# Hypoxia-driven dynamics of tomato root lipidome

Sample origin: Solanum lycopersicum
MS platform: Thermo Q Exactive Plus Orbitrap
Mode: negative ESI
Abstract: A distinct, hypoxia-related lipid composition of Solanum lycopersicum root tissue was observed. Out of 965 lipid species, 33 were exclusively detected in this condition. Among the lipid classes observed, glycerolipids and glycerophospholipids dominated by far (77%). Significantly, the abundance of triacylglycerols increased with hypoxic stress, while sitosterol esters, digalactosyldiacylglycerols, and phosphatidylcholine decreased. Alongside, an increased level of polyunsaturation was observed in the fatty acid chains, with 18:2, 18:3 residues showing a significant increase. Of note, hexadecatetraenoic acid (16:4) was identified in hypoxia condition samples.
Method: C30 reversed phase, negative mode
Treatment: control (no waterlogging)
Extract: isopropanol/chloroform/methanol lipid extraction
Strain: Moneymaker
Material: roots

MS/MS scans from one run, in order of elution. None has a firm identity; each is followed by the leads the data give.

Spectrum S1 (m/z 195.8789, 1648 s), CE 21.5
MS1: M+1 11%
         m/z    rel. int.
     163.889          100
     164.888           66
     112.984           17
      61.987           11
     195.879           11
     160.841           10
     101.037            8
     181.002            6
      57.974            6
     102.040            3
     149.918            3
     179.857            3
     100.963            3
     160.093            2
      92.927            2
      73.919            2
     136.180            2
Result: Reads as inorganic or metal-containing ion.

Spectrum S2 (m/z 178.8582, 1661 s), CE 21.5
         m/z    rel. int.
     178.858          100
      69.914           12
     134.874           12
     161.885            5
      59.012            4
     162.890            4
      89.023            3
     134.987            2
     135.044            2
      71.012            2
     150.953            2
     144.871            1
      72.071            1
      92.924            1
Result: Reads as inorganic or metal-containing ion. The spectrum may be mixed.

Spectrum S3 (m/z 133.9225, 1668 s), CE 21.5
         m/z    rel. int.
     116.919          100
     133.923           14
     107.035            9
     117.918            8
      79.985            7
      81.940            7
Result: Reads as inorganic or metal-containing ion.

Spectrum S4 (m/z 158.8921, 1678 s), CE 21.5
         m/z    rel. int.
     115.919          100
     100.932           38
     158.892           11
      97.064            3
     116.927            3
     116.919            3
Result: Reads as inorganic or metal-containing ion. The spectrum may be mixed.

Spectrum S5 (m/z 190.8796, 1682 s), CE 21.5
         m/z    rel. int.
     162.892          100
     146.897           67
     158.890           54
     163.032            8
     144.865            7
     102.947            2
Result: Reads as inorganic or metal-containing ion. The spectrum may be mixed.

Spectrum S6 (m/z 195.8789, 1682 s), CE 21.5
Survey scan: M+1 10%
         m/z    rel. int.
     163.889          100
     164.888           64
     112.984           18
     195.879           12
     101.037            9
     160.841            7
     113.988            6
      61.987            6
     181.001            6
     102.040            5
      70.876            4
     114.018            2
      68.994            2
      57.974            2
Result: Reads as inorganic or metal-containing ion.

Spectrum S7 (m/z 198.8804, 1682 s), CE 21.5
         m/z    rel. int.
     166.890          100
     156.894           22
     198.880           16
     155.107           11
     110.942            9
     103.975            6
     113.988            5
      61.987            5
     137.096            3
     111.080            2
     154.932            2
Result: Reads as inorganic or metal-containing ion. The spectrum may be mixed.

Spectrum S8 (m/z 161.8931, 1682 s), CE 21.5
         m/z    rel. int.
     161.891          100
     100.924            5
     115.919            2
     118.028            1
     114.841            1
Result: Reads as inorganic or metal-containing ion. A better scan would help confirm this. The spectrum may be mixed.

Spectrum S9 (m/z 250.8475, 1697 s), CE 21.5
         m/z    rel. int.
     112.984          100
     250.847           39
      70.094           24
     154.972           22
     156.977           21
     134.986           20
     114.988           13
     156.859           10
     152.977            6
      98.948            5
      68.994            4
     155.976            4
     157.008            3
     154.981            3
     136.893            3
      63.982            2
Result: Reads as inorganic or metal-containing ion. The spectrum may be mixed.

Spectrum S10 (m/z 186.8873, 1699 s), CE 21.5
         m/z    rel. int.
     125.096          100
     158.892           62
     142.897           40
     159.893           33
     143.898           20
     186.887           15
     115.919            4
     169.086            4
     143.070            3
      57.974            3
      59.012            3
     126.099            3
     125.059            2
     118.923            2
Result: Reads as inorganic or metal-containing ion. The spectrum may be mixed.

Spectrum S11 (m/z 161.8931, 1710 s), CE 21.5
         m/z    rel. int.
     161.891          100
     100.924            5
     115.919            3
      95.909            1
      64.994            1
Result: Reads as inorganic or metal-containing ion. The spectrum may be mixed.

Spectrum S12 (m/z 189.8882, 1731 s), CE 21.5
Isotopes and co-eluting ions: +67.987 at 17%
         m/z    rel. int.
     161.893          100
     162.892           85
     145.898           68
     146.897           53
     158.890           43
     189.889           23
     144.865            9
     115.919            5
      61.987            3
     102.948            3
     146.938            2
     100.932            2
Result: Reads as inorganic or metal-containing ion.

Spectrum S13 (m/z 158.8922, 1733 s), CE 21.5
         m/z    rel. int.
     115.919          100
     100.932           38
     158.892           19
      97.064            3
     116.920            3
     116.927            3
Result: Reads as inorganic or metal-containing ion. The spectrum may be mixed.

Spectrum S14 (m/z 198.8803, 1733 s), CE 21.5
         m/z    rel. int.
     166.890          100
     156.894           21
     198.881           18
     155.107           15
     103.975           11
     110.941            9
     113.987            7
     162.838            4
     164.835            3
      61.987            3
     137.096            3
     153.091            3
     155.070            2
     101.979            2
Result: Reads as inorganic or metal-containing ion. The spectrum may be mixed.

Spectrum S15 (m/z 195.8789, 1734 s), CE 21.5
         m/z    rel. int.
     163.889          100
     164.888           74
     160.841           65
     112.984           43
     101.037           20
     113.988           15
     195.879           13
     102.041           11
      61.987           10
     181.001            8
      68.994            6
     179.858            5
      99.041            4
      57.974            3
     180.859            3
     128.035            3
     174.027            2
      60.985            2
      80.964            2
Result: Reads as inorganic or metal-containing ion. The spectrum may be mixed.

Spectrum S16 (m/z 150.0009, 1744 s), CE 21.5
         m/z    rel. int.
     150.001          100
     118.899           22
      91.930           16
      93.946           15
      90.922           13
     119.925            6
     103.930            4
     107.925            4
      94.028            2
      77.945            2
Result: Reads as inorganic or metal-containing ion. The spectrum may be mixed.

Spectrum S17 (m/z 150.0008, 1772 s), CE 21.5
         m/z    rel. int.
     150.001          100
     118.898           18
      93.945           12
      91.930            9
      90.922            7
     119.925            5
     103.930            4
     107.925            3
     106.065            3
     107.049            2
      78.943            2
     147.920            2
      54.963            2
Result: Reads as inorganic or metal-containing ion.

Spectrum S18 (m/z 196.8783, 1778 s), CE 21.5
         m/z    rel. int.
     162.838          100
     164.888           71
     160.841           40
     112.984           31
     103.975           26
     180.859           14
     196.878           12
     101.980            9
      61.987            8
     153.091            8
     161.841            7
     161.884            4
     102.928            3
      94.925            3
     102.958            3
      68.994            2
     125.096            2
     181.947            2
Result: Reads as inorganic or metal-containing ion. The spectrum may be mixed.

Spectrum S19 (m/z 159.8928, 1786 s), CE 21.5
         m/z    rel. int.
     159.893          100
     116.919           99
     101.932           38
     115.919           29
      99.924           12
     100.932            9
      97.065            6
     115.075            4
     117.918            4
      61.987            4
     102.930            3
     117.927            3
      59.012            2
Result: Reads as inorganic or metal-containing ion. The spectrum may be mixed.
